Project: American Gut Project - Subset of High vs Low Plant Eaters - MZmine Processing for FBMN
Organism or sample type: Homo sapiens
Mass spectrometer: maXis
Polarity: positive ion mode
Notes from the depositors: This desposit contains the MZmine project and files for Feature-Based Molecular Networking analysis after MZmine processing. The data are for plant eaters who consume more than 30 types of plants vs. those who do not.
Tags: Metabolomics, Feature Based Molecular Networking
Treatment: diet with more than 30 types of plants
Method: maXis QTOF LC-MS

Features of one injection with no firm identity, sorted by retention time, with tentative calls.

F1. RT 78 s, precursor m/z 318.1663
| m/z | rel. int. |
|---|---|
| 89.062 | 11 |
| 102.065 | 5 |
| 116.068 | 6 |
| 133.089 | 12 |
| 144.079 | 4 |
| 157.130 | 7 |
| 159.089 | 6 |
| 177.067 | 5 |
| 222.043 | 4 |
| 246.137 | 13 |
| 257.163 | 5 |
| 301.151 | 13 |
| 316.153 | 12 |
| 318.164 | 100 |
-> Best ion formula, uncertain: C13H24N3O6+. This spectrum alone may not be enough to confirm it.

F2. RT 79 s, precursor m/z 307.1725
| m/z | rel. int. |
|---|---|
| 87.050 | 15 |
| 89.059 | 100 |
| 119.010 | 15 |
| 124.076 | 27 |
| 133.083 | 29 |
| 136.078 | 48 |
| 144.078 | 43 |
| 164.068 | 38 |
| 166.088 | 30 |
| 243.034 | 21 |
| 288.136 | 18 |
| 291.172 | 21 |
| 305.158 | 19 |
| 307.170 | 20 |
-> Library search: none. Formula: undetermined. Low-mass fragments fit 89.059 C4H9O2+. Often a marker: 89.059 (polyethylene glycol unit); isomers are possible.

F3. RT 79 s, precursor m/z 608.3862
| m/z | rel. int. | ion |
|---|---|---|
| 87.043 | 6 | C4H7O2+ |
| 89.059 | 57 | C4H9O2+ (*CCOCCO) |
| 103.040 | 7 |  |
| 133.085 | 79 | C6H13O3+ (*CCOCCOCCO) |
| 175.096 | 6 | C8H15O4+ |
| 177.113 | 53 |  |
| 221.137 | 15 | C10H21O5+ (*CCOCCOCCOCCOCCO) |
| 265.162 | 7 |  |
| 283.175 | 6 | C12H27O7+ (*OCCOCCOCCOCCOCCOCCO) |
| 547.332 | 8 | C24H51O13+ (*OCCOCCOCCOCCOCCOCCOCCOCCOCCOCCOCCOCCO) |
| 591.357 | 100 | C26H55O14+ |
| 592.361 | 23 |  |
| 593.362 | 7 |  |
| 608.386 | 71 | C26H58NO14+ (precursor) |
-> Likely HO-PEG13-OH, OCCOCCOCCOCCOCCOCCOCCOCCOCCOCCOCCOCCOCCO (C26H54O14, [M+NH4]+). Estimated probability 0.86.
Chance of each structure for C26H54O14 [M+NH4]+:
86% HO-PEG13-OH, OCCOCCOCCOCCOCCOCCOCCOCCOCCOCCOCCOCCOCCO
14% none of these

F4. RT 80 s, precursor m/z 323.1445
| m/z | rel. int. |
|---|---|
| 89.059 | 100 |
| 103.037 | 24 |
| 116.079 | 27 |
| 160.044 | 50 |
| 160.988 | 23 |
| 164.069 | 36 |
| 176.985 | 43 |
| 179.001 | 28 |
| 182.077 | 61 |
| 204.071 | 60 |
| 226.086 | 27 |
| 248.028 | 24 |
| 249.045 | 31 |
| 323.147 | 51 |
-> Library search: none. Formula: undetermined. Low-mass fragments fit 89.059 C4H9O2+. Often a marker: 89.059 (polyethylene glycol unit); isomers are possible.

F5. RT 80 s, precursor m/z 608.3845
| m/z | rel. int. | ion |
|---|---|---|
| 87.044 | 6 | C4H7O2+ |
| 89.059 | 62 | C4H9O2+ (*CCOCCO) |
| 131.070 | 6 | C6H11O3+ |
| 133.085 | 91 | C6H13O3+ (*CCOCCOCCO) |
| 177.112 | 56 | C8H17O4+ (*CCOCCOCCOCCO) |
| 221.138 | 17 | C10H21O5+ (*CCOCCOCCOCCOCCO) |
| 265.165 | 7 | C12H25O6+ (*CCOCCOCCOCCOCCOCCO) |
| 283.172 | 5 |  |
| 309.191 | 6 | C14H29O7+ (*CCOCCOCCOCCOCCOCCOCCO) |
| 547.334 | 6 |  |
| 591.358 | 100 | C26H55O14+ |
| 592.360 | 24 |  |
| 593.365 | 5 |  |
| 608.383 | 61 | C26H58NO14+ (precursor) |
-> Likely HO-PEG13-OH, OCCOCCOCCOCCOCCOCCOCCOCCOCCOCCOCCOCCOCCO (C26H54O14, [M+NH4]+). Estimated probability 0.86.
Chance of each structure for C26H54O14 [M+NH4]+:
86% HO-PEG13-OH, OCCOCCOCCOCCOCCOCCOCCOCCOCCOCCOCCOCCOCCO
14% none of these

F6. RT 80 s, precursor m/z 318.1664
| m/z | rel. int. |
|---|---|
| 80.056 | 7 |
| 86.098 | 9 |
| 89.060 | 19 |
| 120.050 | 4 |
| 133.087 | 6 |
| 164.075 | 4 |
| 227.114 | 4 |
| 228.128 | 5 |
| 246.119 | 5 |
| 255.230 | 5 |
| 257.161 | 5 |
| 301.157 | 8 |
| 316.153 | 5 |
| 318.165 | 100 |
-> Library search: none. Formula: undetermined. Low-mass fragments fit 89.060 C4H9O2+. Often a marker: 89.060 (polyethylene glycol unit); isomers are possible.

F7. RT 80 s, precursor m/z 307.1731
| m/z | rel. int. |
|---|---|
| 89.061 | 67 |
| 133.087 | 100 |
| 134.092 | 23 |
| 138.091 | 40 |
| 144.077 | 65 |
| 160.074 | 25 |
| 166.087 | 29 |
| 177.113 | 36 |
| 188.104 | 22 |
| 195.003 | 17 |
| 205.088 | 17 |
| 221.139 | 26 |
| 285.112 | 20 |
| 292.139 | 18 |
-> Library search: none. Formula: undetermined. Low-mass fragments fit 138.091 C8H12NO+.

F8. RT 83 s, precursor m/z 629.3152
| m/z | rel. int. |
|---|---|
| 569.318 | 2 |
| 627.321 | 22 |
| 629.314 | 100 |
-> Best ion formula, uncertain: C26H54KO14+. Another ion of the same compound would help confirm this.

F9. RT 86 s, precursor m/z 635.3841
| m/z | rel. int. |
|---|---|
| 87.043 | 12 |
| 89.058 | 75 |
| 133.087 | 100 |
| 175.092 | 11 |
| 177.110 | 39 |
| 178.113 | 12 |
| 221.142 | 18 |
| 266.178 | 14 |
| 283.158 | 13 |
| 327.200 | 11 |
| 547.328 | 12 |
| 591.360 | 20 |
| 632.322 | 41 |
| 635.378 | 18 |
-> Best ion formula, uncertain: C28H59O15+. A better scan would help confirm this. Much of the strong signal is not assigned to this ion.

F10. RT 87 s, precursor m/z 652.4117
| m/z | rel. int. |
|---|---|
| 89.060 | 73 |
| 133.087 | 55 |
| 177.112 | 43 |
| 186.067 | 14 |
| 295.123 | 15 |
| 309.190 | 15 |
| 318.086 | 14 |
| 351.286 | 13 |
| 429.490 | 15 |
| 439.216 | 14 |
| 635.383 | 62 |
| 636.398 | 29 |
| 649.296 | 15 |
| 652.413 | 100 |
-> Likely HO-PEG14-OH, OCCOCCOCCOCCOCCOCCOCCOCCOCCOCCOCCOCCOCCOCCO (C28H58O15, [M+NH4]+).

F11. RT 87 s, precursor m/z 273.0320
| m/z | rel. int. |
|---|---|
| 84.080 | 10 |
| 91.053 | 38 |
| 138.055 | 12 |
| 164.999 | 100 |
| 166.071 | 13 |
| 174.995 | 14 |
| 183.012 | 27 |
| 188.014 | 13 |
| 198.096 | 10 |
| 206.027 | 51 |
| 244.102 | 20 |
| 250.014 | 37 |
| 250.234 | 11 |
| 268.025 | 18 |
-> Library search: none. Formula: undetermined.

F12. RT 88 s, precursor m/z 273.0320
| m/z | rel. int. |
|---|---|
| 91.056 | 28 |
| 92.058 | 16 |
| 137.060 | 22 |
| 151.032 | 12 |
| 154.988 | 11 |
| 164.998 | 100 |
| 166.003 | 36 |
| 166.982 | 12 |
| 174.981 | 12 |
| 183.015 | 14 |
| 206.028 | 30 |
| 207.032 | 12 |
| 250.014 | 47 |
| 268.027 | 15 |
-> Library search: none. Formula: undetermined.

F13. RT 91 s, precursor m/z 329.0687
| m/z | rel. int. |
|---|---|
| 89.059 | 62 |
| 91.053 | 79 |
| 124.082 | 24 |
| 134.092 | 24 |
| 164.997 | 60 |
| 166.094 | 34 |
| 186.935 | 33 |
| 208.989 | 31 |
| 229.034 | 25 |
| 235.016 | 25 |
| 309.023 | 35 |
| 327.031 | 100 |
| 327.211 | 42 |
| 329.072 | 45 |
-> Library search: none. Formula: undetermined. Low-mass fragments fit 89.059 C4H9O2+. Often a marker: 89.059 (polyethylene glycol unit); isomers are possible.

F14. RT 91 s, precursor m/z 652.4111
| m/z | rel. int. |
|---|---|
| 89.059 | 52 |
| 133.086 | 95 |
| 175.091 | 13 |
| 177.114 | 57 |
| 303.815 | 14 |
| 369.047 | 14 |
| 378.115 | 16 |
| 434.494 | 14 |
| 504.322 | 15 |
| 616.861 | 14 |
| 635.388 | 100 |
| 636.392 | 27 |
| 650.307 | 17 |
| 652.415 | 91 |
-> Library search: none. Formula: undetermined. Low-mass fragments fit 133.086 C6H13O3+. Often a marker: 133.086 (polyethylene glycol unit); isomers are possible.

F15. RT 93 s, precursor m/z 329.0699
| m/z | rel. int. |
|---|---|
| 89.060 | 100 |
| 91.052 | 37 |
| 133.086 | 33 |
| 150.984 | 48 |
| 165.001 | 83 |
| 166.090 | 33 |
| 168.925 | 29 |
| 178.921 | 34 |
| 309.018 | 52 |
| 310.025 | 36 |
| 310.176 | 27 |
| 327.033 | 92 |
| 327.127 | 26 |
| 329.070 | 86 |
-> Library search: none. Formula: undetermined. Low-mass fragments fit 133.086 C6H13O3+, 89.060 C4H9O2+. Often a marker: 133.086 (polyethylene glycol unit), 89.060 (polyethylene glycol unit); isomers are possible.

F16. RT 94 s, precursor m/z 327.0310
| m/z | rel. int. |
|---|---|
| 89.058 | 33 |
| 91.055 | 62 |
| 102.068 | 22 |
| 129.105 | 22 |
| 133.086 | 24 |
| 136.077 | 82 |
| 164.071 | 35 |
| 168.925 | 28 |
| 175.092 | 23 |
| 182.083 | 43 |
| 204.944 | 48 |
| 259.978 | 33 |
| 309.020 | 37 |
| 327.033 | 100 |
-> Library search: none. Formula: undetermined. Neutral losses: H2O to 309.020.

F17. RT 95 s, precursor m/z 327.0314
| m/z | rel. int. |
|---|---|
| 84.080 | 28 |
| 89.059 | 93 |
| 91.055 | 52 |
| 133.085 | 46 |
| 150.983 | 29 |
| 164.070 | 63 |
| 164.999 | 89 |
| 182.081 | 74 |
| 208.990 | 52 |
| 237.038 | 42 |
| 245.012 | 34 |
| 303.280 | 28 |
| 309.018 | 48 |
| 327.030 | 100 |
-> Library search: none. Formula: undetermined. Low-mass fragments fit 91.055 C7H7+, 89.059 C4H9O2+, 84.080 C5H10N+. Often a marker: 91.055 (benzyl or tropylium), 89.059 (polyethylene glycol unit), 84.080 (lysine or pipecolate immonium); isomers are possible.

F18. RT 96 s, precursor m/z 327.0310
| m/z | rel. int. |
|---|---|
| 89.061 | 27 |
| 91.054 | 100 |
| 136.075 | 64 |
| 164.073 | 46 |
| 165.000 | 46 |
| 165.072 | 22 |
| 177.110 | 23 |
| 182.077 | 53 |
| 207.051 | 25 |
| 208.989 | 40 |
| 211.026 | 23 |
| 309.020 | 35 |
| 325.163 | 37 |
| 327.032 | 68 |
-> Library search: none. Formula: undetermined. Neutral losses: H2O to 309.020. Low-mass fragments fit 91.054 C7H7+. Often a marker: 91.054 (benzyl or tropylium); isomers are possible.

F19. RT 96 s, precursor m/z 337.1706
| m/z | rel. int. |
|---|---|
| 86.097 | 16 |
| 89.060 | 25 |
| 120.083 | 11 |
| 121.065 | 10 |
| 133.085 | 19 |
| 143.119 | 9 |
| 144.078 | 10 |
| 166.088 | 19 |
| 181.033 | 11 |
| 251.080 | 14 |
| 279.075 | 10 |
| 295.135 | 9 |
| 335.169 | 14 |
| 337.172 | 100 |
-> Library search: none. Formula: undetermined. Low-mass fragments fit 133.085 C6H13O3+, 121.065 C8H9O+, 86.097 C5H12N+. Often a marker: 133.085 (polyethylene glycol unit), 86.097 (leucine or isoleucine immonium); isomers are possible.

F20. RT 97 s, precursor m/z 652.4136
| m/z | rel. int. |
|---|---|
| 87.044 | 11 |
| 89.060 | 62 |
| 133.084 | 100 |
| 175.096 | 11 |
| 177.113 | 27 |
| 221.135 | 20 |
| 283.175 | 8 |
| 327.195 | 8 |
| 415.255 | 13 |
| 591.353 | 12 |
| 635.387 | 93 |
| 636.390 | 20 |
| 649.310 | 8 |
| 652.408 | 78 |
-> Ion formula C28H62NO15+; adduct and structure open. A better scan would help confirm this.

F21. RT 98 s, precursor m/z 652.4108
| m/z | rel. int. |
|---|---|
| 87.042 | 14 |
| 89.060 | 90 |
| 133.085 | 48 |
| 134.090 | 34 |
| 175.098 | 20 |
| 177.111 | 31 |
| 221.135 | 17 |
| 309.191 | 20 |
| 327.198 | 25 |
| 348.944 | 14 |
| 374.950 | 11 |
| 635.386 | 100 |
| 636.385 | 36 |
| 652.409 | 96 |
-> Ion formula C28H62NO15+; adduct and structure open.

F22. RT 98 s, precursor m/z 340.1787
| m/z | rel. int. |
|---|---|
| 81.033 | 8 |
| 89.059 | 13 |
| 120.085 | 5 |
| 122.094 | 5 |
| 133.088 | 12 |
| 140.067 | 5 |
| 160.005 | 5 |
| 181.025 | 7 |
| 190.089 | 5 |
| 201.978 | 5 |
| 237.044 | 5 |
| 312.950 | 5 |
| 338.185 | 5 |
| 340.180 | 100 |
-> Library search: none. Formula: undetermined. Low-mass fragments fit 89.059 C4H9O2+, 81.033 C5H5O+. Often a marker: 89.059 (polyethylene glycol unit); isomers are possible.

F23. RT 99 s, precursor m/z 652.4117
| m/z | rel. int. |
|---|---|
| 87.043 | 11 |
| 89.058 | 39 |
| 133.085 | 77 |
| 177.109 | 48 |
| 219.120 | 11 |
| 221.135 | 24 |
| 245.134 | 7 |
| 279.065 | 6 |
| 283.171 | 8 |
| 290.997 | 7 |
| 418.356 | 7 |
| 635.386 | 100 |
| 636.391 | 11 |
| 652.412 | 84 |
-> Ion formula C28H62NO15+; adduct and structure open. A better scan would help confirm this.

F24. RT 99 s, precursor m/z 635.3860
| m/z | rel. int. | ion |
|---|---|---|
| 87.044 | 8 | C4H7O2+ |
| 89.060 | 72 | C4H9O2+ (*CCOCCO) |
| 133.085 | 100 | C6H13O3+ (*CCOCCOCCO) |
| 177.114 | 58 |  |
| 219.129 | 8 |  |
| 221.141 | 13 |  |
| 265.173 | 12 |  |
| 299.076 | 7 | C13H15O8+ |
| 309.192 | 7 |  |
| 452.157 | 7 |  |
| 465.570 | 9 |  |
| 487.425 | 7 |  |
| 503.304 | 10 | C22H47O12+ (*OCCOCCOCCOCCOCCOCCOCCOCCOCCOCCOCCO) |
| 635.380 | 15 | C28H59O15+ (precursor) |
-> Likely HO-PEG14-OH, OCCOCCOCCOCCOCCOCCOCCOCCOCCOCCOCCOCCOCCOCCO (C28H58O15, [M+H]+). Estimated probability 0.83.
Chance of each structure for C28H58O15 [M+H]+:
83% HO-PEG14-OH, OCCOCCOCCOCCOCCOCCOCCOCCOCCOCCOCCOCCOCCOCCO
17% none of these

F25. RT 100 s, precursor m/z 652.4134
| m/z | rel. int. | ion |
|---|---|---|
| 87.042 | 8 |  |
| 89.059 | 90 | C4H9O2+ |
| 131.066 | 10 |  |
| 133.085 | 95 | C6H13O3+ |
| 134.087 | 9 |  |
| 177.113 | 62 |  |
| 178.116 | 9 |  |
| 221.135 | 8 |  |
| 265.163 | 8 |  |
| 309.198 | 9 |  |
| 353.219 | 12 | C19H31NO5+• |
| 635.387 | 100 |  |
| 636.393 | 23 |  |
| 652.410 | 81 | C28H62NO15+ (precursor) |
-> Ion formula C28H62NO15+; adduct and structure open. A better scan would help confirm this. Estimated probability 0.97.

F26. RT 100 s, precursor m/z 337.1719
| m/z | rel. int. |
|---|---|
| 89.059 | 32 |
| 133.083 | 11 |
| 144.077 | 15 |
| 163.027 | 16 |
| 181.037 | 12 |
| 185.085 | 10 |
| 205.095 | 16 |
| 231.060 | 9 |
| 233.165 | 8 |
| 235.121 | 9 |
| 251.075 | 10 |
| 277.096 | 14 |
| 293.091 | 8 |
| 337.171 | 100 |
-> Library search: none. Formula: undetermined. Low-mass fragments fit 89.059 C4H9O2+. Often a marker: 89.059 (polyethylene glycol unit); isomers are possible.

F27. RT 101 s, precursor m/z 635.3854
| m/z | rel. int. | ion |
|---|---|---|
| 87.042 | 12 |  |
| 89.061 | 87 |  |
| 131.069 | 13 | C6H11O3+ |
| 133.086 | 100 | C6H13O3+ (*CCOCCOCCO) |
| 161.012 | 6 |  |
| 175.094 | 8 |  |
| 177.112 | 48 | C8H17O4+ (*CCOCCOCCOCCO) |
| 181.098 | 6 |  |
| 219.120 | 8 |  |
| 221.142 | 14 |  |
| 353.222 | 8 |  |
| 371.232 | 6 |  |
| 415.244 | 6 |  |
| 635.392 | 18 |  |
-> Likely HO-PEG14-OH, OCCOCCOCCOCCOCCOCCOCCOCCOCCOCCOCCOCCOCCOCCO (C28H58O15, [M+H]+). A better scan would help confirm this. Estimated probability 0.77.
Chance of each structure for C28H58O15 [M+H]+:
77% HO-PEG14-OH, OCCOCCOCCOCCOCCOCCOCCOCCOCCOCCOCCOCCOCCOCCO
23% none of these

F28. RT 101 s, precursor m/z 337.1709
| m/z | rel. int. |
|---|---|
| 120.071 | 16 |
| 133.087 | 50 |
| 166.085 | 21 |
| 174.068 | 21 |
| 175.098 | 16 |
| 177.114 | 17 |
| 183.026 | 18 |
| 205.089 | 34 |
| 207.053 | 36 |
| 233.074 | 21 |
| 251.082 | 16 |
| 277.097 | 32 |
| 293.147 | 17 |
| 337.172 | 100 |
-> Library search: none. Formula: undetermined.

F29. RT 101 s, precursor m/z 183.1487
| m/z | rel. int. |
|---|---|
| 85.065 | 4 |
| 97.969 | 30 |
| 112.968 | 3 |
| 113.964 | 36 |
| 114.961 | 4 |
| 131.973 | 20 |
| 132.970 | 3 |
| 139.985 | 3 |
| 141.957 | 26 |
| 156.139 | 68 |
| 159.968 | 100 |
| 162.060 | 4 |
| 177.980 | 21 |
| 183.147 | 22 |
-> Reads as inorganic or metal-containing ion. A better scan would help confirm this. Estimated probability 0.78.
